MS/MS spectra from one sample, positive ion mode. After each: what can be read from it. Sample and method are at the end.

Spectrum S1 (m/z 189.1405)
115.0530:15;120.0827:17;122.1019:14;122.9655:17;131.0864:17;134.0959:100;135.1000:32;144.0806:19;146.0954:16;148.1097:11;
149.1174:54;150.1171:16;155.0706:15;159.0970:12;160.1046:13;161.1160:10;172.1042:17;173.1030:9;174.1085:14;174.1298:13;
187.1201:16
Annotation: Best ion formula, uncertain: C12H17N2+. A better scan would help confirm this. Much of the strong signal is not assigned to this ion. tR 10.3 min.

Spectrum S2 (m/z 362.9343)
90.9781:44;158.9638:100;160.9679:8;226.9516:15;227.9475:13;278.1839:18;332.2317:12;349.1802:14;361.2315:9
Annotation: Likely inorganic or metal-containing ion. tR 10.3 min.

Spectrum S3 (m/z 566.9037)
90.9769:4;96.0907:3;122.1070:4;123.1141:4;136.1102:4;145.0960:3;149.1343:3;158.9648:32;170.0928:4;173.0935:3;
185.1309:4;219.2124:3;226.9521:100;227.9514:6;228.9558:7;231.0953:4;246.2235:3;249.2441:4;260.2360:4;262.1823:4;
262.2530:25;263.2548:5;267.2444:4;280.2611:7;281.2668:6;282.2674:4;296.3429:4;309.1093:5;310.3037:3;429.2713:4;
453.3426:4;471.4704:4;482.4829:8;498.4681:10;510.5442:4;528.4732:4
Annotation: Likely inorganic or metal-containing ion. A better scan would help confirm this. tR 10.3 min.

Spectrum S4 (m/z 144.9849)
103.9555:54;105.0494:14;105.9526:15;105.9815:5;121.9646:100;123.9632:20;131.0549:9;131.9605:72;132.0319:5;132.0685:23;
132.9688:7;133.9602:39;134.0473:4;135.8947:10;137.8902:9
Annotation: Likely inorganic or metal-containing ion. tR 10.4 min.

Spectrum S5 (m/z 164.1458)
106.0658:5 <C7H8N+ loss of C4H10>;107.0713:8;108.1046:7;116.0463:8;118.0790:8;119.0845:3;120.0817:15 <C8H10N+ loss of C3H8>;121.0866:13;122.0630:6;130.0593:9;
133.8357:6;133.8979:4;134.0958:58 <C9H12N+ loss of C2H6>;135.1032:100;135.9229:4;136.1132:13 <C9H14N+ loss of C2H4>;137.0692:6;137.1391:5;146.0927:9;147.1047:6;
148.1125:18 <C10H14N+ loss of CH4>;149.1184:17;150.0838:4;150.1188:17;161.8808:7
Annotation: C11H18N+; most likely C11H17N as [M+H]+. No structure assigned. tR 11.0 min.

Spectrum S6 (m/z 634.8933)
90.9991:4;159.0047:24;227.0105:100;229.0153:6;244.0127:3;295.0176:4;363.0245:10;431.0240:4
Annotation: Likely inorganic or metal-containing ion. A better scan would help confirm this. tR 11.2 min.

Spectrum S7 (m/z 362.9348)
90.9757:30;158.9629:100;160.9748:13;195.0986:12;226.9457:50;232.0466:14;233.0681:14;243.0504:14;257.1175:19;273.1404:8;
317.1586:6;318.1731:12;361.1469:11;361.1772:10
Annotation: Likely inorganic or metal-containing ion. tR 11.4 min.

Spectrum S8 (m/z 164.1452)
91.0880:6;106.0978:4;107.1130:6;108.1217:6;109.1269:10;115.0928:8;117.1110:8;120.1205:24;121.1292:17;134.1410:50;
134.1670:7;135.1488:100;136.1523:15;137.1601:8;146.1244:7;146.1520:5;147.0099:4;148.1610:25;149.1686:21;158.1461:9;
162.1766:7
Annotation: Best ion formula, uncertain: C11H18N+. A better scan would help confirm this. Much of the strong signal is not assigned to this ion. tR 11.5 min.

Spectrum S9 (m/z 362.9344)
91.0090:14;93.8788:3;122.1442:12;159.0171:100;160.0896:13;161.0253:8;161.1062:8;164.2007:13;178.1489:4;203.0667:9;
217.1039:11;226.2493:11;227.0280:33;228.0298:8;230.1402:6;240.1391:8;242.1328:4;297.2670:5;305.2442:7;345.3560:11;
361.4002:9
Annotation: Likely inorganic or metal-containing ion. A better scan would help confirm this. tR 11.9 min.

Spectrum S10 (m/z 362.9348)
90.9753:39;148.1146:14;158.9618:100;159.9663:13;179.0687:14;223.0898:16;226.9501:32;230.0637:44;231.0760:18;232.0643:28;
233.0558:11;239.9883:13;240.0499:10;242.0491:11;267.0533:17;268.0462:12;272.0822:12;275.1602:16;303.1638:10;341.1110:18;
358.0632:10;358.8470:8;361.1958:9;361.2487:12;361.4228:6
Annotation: Likely inorganic or metal-containing ion. A better scan would help confirm this. tR 13.0 min.

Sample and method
Species named by the depositors: Scleractinia
MS platform: maXis
Preparation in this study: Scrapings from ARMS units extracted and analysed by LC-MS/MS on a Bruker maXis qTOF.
Study design: Scrapings from autonomous reef monitoring structures (ARMS) deployed around Papua New Guinea along a known pH gradient were profiled by LC-MS. The study aims to relate the metabolomes of the reef communities to the pH gradient.
Run details: setting: coral reef with pH gradient, Papua New Guinea; method: maXis qTOF LC-MS; material: ARMS unit scrapings
Study: Papua New Guinea pH gradient ARMS
